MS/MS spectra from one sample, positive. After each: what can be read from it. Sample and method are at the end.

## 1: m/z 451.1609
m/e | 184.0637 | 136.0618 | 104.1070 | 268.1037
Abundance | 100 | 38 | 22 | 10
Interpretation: Small ions: 136.0618 C5H6N5+, 104.1070 C5H14NO+. No confident formula. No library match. It comes off at 0.3 min.

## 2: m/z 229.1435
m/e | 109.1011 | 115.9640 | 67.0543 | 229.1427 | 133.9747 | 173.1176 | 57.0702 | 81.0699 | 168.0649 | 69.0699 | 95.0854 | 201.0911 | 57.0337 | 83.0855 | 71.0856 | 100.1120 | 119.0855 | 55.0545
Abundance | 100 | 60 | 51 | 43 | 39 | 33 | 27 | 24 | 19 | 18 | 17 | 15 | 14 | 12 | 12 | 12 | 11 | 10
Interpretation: C12H21O4+; most likely C12H20O4 as [M+H]+. No structure assigned. It comes off at 0.2 min.
Fragment ions: 55.0545 = C4H7+ (loss of C8H14O4); 57.0337 = C3H5O+ (loss of C9H16O3); 57.0702 = C4H9+ (loss of C8H12O4); 67.0543 = C5H7+ (loss of C7H14O4); 69.0699 = C5H9+ (loss of C7H12O4); 71.0856 = C5H11+ (loss of C7H10O4); 81.0699 = C6H9+ (loss of C6H12O4); 83.0855 = C6H11+ (loss of C6H10O4); 95.0854 = C7H11+ (loss of C5H10O4); 109.1011 = C8H13+ (loss of C4H8O4); 119.0855 = C9H11+ (loss of C3H10O4); 173.1176 = C9H17O3+ (loss of C3H4O); 229.1427 = precursor

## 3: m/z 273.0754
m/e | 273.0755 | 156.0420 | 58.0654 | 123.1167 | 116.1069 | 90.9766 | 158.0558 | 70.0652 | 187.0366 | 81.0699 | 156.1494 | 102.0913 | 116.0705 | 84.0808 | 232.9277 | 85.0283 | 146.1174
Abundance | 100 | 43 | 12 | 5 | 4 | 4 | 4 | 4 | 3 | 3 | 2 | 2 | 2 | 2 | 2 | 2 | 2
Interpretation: Small ions: 116.1069 C6H14NO+, 116.0705 C5H10NO2+, 102.0913 C5H12NO+, 84.0808 C5H10N+, 70.0652 C4H8N+, 58.0654 C3H8N+. No confident formula. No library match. It comes off at 0.2 min.

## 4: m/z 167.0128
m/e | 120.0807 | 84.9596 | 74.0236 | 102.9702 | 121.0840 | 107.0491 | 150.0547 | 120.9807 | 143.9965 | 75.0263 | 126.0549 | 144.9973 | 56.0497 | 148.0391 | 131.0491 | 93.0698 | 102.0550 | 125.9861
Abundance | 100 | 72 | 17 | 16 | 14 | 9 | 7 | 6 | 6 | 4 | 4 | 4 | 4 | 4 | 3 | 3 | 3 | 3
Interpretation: Reads as calcium adduct ion (CaC5H7N2O2+). A better scan would help confirm this. It comes off at 0.3 min.

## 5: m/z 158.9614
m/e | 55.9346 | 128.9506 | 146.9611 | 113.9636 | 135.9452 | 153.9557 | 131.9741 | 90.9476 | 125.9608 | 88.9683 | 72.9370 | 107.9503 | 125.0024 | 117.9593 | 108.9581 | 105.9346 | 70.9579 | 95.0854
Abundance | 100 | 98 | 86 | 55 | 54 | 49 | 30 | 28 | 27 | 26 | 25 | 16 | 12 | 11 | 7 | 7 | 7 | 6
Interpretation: Likely inorganic or metal-containing ion. It comes off at 0.2 min.

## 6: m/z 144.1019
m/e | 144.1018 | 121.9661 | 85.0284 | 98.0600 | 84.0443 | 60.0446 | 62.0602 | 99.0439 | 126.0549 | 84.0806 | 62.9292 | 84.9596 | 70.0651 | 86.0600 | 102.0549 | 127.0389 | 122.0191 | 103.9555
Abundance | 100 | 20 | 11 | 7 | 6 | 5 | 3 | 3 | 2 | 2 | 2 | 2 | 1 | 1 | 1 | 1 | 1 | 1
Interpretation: Composition C7H14NO2+; not identified further. It comes off at 0.3 min.
Fragment ions: 60.0446 = C2H6NO+ (loss of C5H8O); 62.0602 = C2H8NO+ (loss of C5H6O); 70.0651 = C4H8N+ (loss of C3H6O2); 84.0443 = C4H6NO+ (loss of C3H8O); 84.0806 = C5H10N+ (loss of C2H4O2); 85.0284 = C4H5O2+ (loss of C3H9N); 86.0600 = C4H8NO+ (loss of C3H6O); 98.0600 = C5H8NO+ (loss of C2H6O); 99.0439 = C5H7O2+ (loss of C2H7N); 102.0549 = C4H8NO2+ (loss of C3H6); 144.1018 = precursor

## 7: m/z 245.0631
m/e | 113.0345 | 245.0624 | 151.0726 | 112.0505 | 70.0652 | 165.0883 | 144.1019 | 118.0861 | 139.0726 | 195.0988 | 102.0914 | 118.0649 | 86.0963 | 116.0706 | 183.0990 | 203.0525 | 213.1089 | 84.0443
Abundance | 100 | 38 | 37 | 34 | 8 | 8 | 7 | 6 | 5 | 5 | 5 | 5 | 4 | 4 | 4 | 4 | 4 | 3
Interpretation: Small ions: 113.0345 C4H5N2O2+, 112.0505 C4H6N3O+, 70.0652 C4H8N+. No confident formula. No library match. It comes off at 0.3 min.

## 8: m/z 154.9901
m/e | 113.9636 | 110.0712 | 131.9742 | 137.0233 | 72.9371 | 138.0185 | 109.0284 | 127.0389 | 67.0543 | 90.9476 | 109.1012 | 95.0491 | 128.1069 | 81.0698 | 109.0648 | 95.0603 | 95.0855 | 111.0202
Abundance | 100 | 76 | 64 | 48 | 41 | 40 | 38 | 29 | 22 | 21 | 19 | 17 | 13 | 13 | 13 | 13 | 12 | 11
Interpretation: Reads as iron adduct ion (FeC4H7N2O+). A better scan would help confirm this. It comes off at 0.3 min.

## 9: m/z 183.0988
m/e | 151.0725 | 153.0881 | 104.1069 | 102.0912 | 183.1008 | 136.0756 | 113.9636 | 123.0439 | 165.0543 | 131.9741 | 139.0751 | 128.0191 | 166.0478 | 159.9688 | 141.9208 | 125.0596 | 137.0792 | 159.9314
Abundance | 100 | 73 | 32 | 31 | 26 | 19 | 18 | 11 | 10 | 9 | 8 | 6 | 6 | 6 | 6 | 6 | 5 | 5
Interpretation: Tentative composition C6H11N6O+. May be an in-source fragment. It comes off at 0.3 min.

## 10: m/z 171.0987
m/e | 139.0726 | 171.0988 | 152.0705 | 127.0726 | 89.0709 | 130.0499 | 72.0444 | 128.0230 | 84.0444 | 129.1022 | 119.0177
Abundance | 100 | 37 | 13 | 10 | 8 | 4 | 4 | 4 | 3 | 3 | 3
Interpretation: [M+H]+ of C5H10N6O, probably 2-N-(methoxymethyl)-1,3,5-triazine-2,4,6-triamine, COCNc1nc(N)nc(N)n1. Likely class: Triazines. It comes off at 0.3 min.
Fragment ions: 89.0709 = C3H9N2O+ (loss of C2H2N4); 171.0988 = precursor
Structure candidates for C5H10N6O [M+H]+, most likely first: 72% 2-N-(methoxymethyl)-1,3,5-triazine-2,4,6-triamine, COCNc1nc(N)nc(N)n1; 28% something else

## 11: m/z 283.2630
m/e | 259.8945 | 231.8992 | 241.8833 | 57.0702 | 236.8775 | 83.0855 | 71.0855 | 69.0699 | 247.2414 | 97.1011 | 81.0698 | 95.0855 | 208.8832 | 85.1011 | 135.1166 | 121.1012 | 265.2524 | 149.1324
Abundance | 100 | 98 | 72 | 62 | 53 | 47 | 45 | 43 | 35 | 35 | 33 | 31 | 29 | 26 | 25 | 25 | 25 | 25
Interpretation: Composition C18H35O2+; not identified further. It comes off at 0.2 min.
Fragment ions: 57.0702 = C4H9+; 69.0699 = C5H9+; 71.0855 = C5H11+; 81.0698 = C6H9+; 83.0855 = C6H11+; 85.1011 = C6H13+ (loss of C12H22O2); 95.0855 = C7H11+ (loss of C11H24O2); 97.1011 = C7H13+ (loss of C11H22O2); 135.1166 = C10H15+ (loss of C8H20O2); 149.1324 = C11H17+ (loss of C7H18O2); 247.2414 = C18H31+ (loss of 2 H2O); 265.2524 = C18H33O+ (loss of H2O)

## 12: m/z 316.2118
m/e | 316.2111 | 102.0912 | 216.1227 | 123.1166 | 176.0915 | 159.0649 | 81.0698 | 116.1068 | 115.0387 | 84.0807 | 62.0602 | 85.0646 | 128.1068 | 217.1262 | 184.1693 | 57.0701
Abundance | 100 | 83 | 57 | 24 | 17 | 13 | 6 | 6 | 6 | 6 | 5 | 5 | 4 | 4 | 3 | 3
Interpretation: Tentatively COC(=O)CCC(=O)OCCN1C(C)(C)CC(O)CC1(C)C or a related isomer (C16H29NO5, [M+H]+). It comes off at 0.2 min.
Fragment ions: 62.0602 = C2H8NO+; 81.0698 = C6H9+; 84.0807 = C5H10N+; 85.0646 = C5H9O+; 102.0912 = C5H12NO+; 115.0387 = C5H7O3+; 116.1068 = C6H14NO+; 123.1166 = C9H15+ (loss of C7H15NO5); 128.1068 = C7H14NO+ (loss of C9H16O4); 159.0649 = C7H11O4+ (loss of C9H19NO); 176.0915 = C7H14NO4+ (loss of C9H16O); 216.1227 = C10H18NO4+ (loss of C6H12O); 316.2111 = precursor
Structure candidates for C16H29NO5 [M+H]+, most likely first: 16% COC(=O)CCC(=O)OCCN1C(C)(C)CC(O)CC1(C)C; 6% C=C(CC(=O)OC)OOCCN1C(C)(C)CC(O)CC1(C)C; 5% COC(=O)CCC(=O)OCCN1C(C)(C)CCC(O)C1(C)C; 3% COC(=O)CCC(=O)OC1CC(C)(C)N(CCO)C(C)(C)C1 (in silico); 70% something else

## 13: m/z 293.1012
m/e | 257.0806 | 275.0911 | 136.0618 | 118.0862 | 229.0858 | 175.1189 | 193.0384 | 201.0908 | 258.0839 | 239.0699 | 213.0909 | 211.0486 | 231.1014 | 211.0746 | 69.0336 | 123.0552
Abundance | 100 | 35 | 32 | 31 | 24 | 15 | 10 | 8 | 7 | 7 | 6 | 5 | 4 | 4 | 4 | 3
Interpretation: [M+H]+ of C15H16O6, probably Altenuene, COc1cc(O)c2c(c1)C1=CC(O)C(O)CC1(C)OC2=O. It comes off at 0.3 min.
Fragment ions: 201.0908 = C13H13O2+ (loss of C2H4O4); 213.0909 = C14H13O2+ (loss of CH4O4); 229.0858 = C14H13O3+ (loss of CH2O2 + H2O); 231.1014 = C14H15O3+ (loss of CH2O3); 239.0699 = C15H11O3+ (loss of 3 H2O); 257.0806 = C15H13O4+ (loss of 2 H2O); 275.0911 = C15H15O5+ (loss of H2O)
Structure candidates for C15H16O6 [M+H]+, most likely first: 88% Altenuene, COc1cc(O)c2c(c1)C1=CC(O)C(O)CC1(C)OC2=O; 12% something else

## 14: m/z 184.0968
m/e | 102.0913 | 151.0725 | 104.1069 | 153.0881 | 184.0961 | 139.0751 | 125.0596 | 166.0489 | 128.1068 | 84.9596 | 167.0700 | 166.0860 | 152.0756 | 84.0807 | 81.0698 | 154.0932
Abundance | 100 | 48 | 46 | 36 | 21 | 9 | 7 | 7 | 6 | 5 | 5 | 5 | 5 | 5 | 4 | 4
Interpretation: Tentative composition C9H14NO3+. It comes off at 0.3 min.

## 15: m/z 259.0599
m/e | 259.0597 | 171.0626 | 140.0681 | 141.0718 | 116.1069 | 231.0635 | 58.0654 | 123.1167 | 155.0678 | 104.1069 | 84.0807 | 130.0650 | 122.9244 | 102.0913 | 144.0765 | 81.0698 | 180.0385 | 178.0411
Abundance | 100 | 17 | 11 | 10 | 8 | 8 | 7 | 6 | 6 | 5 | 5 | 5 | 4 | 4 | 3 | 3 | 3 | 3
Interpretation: Small ions: 144.0765 C5H10N3O2+, 104.1069 C5H14NO+, 102.0913 C5H12NO+, 84.0807 C5H10N+, 58.0654 C3H8N+. No confident formula. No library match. It comes off at 0.2 min.

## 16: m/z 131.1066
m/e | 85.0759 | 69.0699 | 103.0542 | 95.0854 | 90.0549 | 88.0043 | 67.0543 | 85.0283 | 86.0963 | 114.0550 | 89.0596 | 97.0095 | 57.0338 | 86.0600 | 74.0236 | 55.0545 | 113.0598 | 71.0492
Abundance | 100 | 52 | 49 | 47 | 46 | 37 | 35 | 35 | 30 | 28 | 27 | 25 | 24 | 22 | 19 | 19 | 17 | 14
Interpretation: Precursor loses 2 H2O to 95.0854, C3H6 to 89.0596. Small ions: 89.0596 C4H9O2+, 86.0963 C5H12N+, 86.0600 C4H8NO+, 85.0759 C4H9N2+, 71.0492 C4H7O+, 69.0699 C5H9+, 57.0338 C3H5O+, 55.0545 C4H7+. No confident formula. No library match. It comes off at 0.2 min.

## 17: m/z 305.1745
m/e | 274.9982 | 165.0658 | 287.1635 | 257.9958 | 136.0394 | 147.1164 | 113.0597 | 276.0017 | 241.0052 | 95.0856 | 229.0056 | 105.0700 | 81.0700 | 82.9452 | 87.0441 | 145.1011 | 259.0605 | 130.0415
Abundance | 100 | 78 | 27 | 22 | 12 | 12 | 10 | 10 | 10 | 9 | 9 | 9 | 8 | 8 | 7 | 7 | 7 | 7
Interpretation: Tentative composition C18H25O4+. Some main peaks are unassigned, so the spectrum may be mixed. It comes off at 0.2 min.

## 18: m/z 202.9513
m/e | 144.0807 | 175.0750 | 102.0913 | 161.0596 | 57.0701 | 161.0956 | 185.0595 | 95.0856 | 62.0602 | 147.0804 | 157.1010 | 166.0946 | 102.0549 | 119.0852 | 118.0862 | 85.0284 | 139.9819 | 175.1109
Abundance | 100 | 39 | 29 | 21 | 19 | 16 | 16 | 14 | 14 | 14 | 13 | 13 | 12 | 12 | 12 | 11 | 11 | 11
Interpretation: Reads as iron adduct ion (FeC4H5NO5+). A better scan would help confirm this. It comes off at 0.2 min.

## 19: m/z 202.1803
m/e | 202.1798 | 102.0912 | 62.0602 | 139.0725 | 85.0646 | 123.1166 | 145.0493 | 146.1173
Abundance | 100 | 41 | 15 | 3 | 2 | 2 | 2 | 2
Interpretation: [M+H]+ of C11H23NO2, probably 4-Hydroxy-1-(2-hydroxyethyl)-2,2,6,6-tetramethylpiperidine, CC1(C)CC(O)CC(C)(C)N1CCO. Likely class: Piperidines. It comes off at 0.2 min.
Fragment ions: 62.0602 = C2H8NO+ (loss of C9H16O); 85.0646 = C5H9O+ (loss of C6H15NO); 102.0912 = C5H12NO+ (loss of C6H12O); 123.1166 = C9H15+ (loss of C2H9NO2); 146.1173 = C7H16NO2+ (loss of C4H8); 202.1798 = precursor
Structure candidates for C11H23NO2 [M+H]+, most likely first: 78% 4-Hydroxy-1-(2-hydroxyethyl)-2,2,6,6-tetramethylpiperidine, CC1(C)CC(O)CC(C)(C)N1CCO; 4% 1-(2-hydroxyethyl)-2,2,5,6-tetramethylpiperidin-4-ol, CC1C(O)CC(C)(C)N(CCO)C1C; 4% 1-(2-hydroxyethyl)-2,2,5,5-tetramethylpiperidin-4-ol, CC1(C)CN(CCO)C(C)(C)CC1O; 14% something else

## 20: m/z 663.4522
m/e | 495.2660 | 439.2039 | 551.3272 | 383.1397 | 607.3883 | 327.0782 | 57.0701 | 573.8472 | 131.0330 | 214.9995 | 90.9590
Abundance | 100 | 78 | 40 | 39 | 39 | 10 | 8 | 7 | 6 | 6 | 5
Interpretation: [M+H]+ of C42H63O4P; probably Tris(2,4-di-tert-butylphenyl)phosphate, CC(C)(C)c1ccc(OP(=O)(Oc2ccc(C(C)(C)C)cc2C(C)(C)C)Oc2ccc(C(C)(C)C)cc2C(C)(C)C)c(C(C)(C)C)c1 or a near isomer. Likely class: Organic phosphoric acids and derivatives. It comes off at 0.2 min.
Fragment ions: 57.0701 = C4H9+; 327.0782 = C18H16O4P+; 383.1397 = C22H24O4P+; 439.2039 = C26H32O4P+; 495.2660 = C30H40O4P+ (loss of C12H24); 551.3272 = C34H48O4P+ (loss of C8H16); 607.3883 = C38H56O4P+ (loss of C4H8)
Structure candidates for C42H63O4P [M+H]+, most likely first: 30% Tris(2,4-di-tert-butylphenyl)phosphate, CC(C)(C)c1ccc(OP(=O)(Oc2ccc(C(C)(C)C)cc2C(C)(C)C)Oc2ccc(C(C)(C)C)cc2C(C)(C)C)c(C(C)(C)C)c1; 5% tris(3,5-ditert-butylphenyl) phosphate, CC(C)(C)c1cc(OP(=O)(Oc2cc(C(C)(C)C)cc(C(C)(C)C)c2)Oc2cc(C(C)(C)C)cc(C(C)(C)C)c2)cc(C(C)(C)C)c1; 5% tris[2-(2,4,4-trimethylpentan-2-yl)phenyl] phosphate, CC(C)(C)CC(C)(C)c1ccccc1OP(=O)(Oc1ccccc1C(C)(C)CC(C)(C)C)Oc1ccccc1C(C)(C)CC(C)(C)C; 60% something else

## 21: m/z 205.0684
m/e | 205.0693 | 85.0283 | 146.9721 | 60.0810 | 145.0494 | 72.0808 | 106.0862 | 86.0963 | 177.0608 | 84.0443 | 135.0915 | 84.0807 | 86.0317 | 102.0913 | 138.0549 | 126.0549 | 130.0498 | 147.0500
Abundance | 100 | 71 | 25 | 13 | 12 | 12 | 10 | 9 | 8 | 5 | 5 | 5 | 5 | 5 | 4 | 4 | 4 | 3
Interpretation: Small ions: 138.0549 C7H8NO2+, 130.0498 C5H8NO3+, 126.0549 C6H8NO2+, 84.0807 C5H10N+, 84.0443 C4H6NO+. No confident formula. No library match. It comes off at 0.3 min.

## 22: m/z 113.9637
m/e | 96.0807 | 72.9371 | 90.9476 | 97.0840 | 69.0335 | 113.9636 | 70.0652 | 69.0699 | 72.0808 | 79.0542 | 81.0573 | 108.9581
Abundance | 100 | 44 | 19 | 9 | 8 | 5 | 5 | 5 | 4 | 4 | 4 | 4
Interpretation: Reads as iron adduct ion (FeC2H4NO+). A better scan would help confirm this. It comes off at 0.2 min.

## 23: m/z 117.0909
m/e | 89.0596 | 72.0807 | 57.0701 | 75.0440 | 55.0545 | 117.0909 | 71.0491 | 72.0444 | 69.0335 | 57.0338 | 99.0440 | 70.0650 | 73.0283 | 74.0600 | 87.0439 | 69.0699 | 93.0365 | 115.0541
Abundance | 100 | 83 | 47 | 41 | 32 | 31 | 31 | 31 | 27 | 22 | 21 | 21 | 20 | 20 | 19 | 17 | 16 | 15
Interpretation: Precursor loses C2H4 to 89.0596, C3H6 to 75.0440, C2H6O to 71.0491, C2H4O2 to 57.0701. Small ions: 89.0596 C4H9O2+, 87.0439 C4H7O2+, 75.0440 C3H7O2+, 74.0600 C3H8NO+, 73.0283 C3H5O2+, 72.0807 C4H10N+, 72.0444 C3H6NO+, 71.0491 C4H7O+, 70.0650 C4H8N+, 69.0699 C5H9+, 57.0701 C4H9+, 57.0338 C3H5O+, 55.0545 C4H7+. No confident formula. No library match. It comes off at 0.2 min.

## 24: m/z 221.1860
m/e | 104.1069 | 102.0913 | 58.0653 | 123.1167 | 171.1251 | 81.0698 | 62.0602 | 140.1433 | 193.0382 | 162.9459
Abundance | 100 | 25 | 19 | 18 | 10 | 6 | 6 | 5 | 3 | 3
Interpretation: Small ions: 104.1069 C5H14NO+, 102.0913 C5H12NO+, 62.0602 C2H8NO+, 58.0653 C3H8N+. Ranked ion formulas (unconfirmed): C10H25N2O3+ (79% of fragment height). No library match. It comes off at 0.3 min.

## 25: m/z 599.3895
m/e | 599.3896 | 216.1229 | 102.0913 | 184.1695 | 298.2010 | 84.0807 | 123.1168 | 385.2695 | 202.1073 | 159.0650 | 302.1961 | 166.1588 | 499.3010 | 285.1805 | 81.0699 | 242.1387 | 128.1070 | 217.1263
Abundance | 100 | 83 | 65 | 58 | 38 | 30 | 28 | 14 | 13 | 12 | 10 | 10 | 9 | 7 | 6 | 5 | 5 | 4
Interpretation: Ranked ion formulas (unconfirmed): C31H55N2O9+ (95% of fragment height). Assuming C31H55N2O9+: main product ions: 499.3010 C25H43N2O8+, 385.2695 C20H37N2O5+, 302.1961 C15H28NO5+, 298.2010 C16H28NO4+, 285.1805 C14H25N2O4+, 242.1387 C12H20NO4+, 216.1229 C10H18NO4+, 202.1073 C9H16NO4+, 184.1695 C11H22NO+, 166.1588 C11H20N+, 159.0650 C7H11O4+, 128.1070 C7H14NO+, 123.1168 C9H15+, 102.0913 C5H12NO+, 84.0807 C5H10N+, 81.0699 C6H9+. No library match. It comes off at 0.3 min.

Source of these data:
Sample origin: Alternaria
Instrument: Q Exactive
Study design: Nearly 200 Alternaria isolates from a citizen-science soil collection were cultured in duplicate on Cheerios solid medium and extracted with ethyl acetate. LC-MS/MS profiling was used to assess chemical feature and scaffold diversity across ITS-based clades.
Material: fungal culture extract
Method: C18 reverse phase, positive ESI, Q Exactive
Time: 3 weeks
Extract: ethyl acetate
Dataset: Chemical and Genetic Fungal Diversity
